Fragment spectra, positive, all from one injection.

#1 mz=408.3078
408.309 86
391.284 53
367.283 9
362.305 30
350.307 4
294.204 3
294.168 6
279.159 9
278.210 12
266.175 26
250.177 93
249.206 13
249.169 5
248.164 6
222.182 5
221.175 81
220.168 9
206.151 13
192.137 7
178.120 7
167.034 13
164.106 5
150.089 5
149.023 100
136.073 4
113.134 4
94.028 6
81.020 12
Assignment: Precursor loses NH3 to 391.284, CH2O2 to 362.305. Formula candidates: C22H43NNaO4+, score 0.13. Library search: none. Retention time: 3.1 min.

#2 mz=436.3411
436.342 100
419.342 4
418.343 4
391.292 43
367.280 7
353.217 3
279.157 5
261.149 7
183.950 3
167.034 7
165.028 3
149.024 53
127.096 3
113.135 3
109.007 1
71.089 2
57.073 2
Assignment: Best ion formula, uncertain: C26H46NO4+. A better scan would help confirm this. (p = 0.76). Retention time: 3.2 min.
Peak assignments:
- 149.024 C8H5O3+
- 167.034 C8H7O4+
- 436.342 precursor

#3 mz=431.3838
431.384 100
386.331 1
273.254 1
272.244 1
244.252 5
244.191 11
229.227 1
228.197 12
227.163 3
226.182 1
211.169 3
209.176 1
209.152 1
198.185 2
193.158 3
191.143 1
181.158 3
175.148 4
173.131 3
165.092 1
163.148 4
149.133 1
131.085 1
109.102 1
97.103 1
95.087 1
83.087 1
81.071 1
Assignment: Fragments with one fitting formula: 165.092 C10H13O2+, 149.133 C11H17+, 109.102 C8H13+. Formula candidates: C24H51N2O4+, score 0.21. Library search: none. Retention time: 3.2 min.

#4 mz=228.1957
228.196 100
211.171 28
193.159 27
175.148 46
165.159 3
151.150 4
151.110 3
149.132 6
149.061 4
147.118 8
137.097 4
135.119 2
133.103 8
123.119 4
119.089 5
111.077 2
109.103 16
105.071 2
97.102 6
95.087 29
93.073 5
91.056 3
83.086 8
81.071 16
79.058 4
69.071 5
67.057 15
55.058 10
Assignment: Ion formula C13H26NO2+; adduct and structure open. Retention time: 3.3 min.

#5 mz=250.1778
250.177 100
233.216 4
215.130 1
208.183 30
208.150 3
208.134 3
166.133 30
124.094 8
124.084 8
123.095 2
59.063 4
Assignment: Ion formula C13H25NNaO2+; adduct and structure open. Another ion of the same compound would help confirm this. Retention time: 3.3 min.

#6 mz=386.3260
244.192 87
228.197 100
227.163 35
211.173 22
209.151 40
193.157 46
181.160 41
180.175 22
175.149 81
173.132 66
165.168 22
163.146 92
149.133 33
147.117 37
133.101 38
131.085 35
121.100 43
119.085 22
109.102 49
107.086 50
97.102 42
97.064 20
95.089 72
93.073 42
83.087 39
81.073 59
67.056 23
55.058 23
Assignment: Fragments with one fitting formula: 173.132 C13H17+, 149.133 C11H17+, 147.117 C11H15+, 133.101 C10H13+, 131.085 C10H11+, 119.085 C9H11+, 109.102 C8H13+, 107.086 C8H11+, 97.102 C7H13+. No formula scored well. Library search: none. Retention time: 3.3 min.

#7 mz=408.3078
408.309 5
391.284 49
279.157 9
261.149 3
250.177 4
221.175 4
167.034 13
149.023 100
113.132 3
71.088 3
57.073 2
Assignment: Likely formula C24H38O4 ([M+NH4]+, ion C24H42NO4+). Likely class: Benzene and substituted derivatives. (p = 0.87). Retention time: 3.3 min.
Peak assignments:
- 149.023 C8H5O3+
- 167.034 C8H7O4+
- 221.175 C11H25O4+ loss of C13H17N
- 391.284 C24H39O4+ loss of NH3
- 408.309 precursor
Candidates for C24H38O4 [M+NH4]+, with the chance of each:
- Bis(2-ethylhexyl) terephthalate, CCCCC(CC)COC(=O)c1ccc(C(=O)OCC(CC)CCCC)cc1 0.30
- bis(2-ethylhexyl) benzene-1,3-dicarboxylate, CCCCC(CC)COC(=O)c1cccc(C(=O)OCC(CC)CCCC)c1 0.09
- dioctyl benzene-1,4-dicarboxylate, CCCCCCCCOC(=O)c1ccc(C(=O)OCCCCCCCC)cc1 0.06
- bis(6-methylheptyl) benzene-1,3-dicarboxylate, CC(C)CCCCCOC(=O)c1cccc(C(=O)OCCCCCC(C)C)c1 0.04
- dioctyl benzene-1,3-dicarboxylate, CCCCCCCCOC(=O)c1cccc(C(=O)OCCCCCCCC)c1 0.04
- something else 0.47

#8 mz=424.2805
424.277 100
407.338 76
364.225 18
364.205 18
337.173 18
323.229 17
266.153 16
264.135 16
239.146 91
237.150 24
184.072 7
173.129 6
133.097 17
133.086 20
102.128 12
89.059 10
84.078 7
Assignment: Fragments with one fitting formula: 133.097 C5H13N2O2+, 102.128 C6H16N+. No formula scored well. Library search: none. Retention time: 3.3 min.

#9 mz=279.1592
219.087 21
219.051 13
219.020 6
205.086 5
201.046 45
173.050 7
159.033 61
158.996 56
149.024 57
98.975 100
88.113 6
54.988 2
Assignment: Best ion formula, uncertain: C16H23O4+. Possibly formed in the source. Much of the strong signal is not assigned to this ion. Retention time: 3.4 min.

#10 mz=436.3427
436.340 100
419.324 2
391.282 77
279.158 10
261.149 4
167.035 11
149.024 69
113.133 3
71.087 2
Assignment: Likely formula C26H42O4 ([M+NH4]+, ion C26H46NO4+). (p = 0.94). Retention time: 3.4 min.
Peak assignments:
- 149.024 C8H5O3+
- 167.035 C8H7O4+
- 279.158 C16H23O4+ loss of C10H23N
- 436.340 precursor

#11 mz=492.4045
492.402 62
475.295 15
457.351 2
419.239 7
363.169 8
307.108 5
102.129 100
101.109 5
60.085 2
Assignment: Best ion formula, uncertain: C28H55NNaO4+. Another ion of the same compound would help confirm this. (p = 0.78). Retention time: 3.4 min.
Peak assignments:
- 102.129 C6H16N+
- 492.402 precursor

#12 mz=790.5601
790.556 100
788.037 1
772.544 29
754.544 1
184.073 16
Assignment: Best ion formula, uncertain: C42H81NO10P+. A better scan would help confirm this. Retention time: 3.4 min.

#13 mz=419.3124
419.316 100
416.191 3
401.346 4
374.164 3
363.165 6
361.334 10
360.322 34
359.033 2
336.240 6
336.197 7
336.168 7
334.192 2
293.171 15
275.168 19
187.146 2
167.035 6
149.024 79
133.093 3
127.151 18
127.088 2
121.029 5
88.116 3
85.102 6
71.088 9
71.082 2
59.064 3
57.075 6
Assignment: Ion formula C26H43O4+; adduct and structure open. A better scan would help confirm this. Retention time: 4.4 min.

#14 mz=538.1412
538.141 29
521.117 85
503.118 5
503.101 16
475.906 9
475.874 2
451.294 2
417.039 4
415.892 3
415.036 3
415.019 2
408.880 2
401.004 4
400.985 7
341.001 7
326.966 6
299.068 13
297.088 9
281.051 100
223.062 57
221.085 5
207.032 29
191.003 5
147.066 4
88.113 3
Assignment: Reads as siloxane background ion. (p = 0.95). Retention time: 4.6 min.

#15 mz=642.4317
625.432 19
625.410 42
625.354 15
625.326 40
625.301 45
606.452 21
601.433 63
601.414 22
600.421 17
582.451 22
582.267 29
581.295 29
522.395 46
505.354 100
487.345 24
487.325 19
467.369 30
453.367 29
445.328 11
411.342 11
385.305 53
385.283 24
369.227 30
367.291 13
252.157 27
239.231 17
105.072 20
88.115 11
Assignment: Precursor loses NH3 to 625.410, C2H2O to 600.421. No formula scored well. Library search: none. Retention time: 4.6 min.

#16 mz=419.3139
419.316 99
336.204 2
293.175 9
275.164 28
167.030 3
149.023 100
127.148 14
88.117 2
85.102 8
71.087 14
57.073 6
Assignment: Best ion formula, uncertain: C26H43O4+. Another ion of the same compound would help confirm this. Retention time: 4.8 min.

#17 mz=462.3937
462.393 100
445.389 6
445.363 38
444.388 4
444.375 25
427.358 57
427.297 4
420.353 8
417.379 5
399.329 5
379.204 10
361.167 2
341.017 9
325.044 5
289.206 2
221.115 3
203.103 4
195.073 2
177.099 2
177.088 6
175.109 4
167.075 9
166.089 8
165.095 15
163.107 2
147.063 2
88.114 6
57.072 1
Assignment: Ion formula C29H52NO3+; adduct and structure open. Retention time: 4.9 min.

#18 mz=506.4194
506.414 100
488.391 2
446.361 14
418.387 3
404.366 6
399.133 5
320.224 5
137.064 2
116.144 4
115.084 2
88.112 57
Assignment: Formula candidates: C31H56NO4+, score 0.68. If C31H56NO4+: main product ions: 446.361 C28H48NO3+, 320.224 C19H30NO3+, 116.144 C7H18N+, 88.112 C5H14N+. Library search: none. Retention time: 4.9 min.

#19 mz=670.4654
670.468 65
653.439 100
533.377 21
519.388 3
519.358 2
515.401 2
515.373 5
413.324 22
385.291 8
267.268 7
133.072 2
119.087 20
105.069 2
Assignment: Likely formula C40H60O7 ([M+NH4]+, ion C40H64NO7+). (p = 0.78). Retention time: 5.4 min.
Peak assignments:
- 267.268 C18H35O+
- 413.324 C24H45O5+
- 515.373 C32H51O5+ loss of C8H13NO2
- 653.439 C40H61O7+ loss of NH3
- 670.468 precursor
Candidates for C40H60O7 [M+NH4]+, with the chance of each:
- CCCCCCCCCCCCCCCCCC(=O)OCC(O)C1OC(c2ccc(C)cc2)OC2COC(c3ccc(C)cc3)OC21 0.30
- CCCCCCCCCCCCCCCCCC(=O)OCC(O)C1OC(c2ccc(C)c(C)c2)OC2COC(c3ccccc3)OC21 (in silico) 0.03
- CCCCCCCCCCCCCCCC(=O)OCC(O)C1OC(c2ccc(CC)cc2)OC2COC(c3ccc(CC)cc3)OC21 (in silico) 0.03
- something else 0.64

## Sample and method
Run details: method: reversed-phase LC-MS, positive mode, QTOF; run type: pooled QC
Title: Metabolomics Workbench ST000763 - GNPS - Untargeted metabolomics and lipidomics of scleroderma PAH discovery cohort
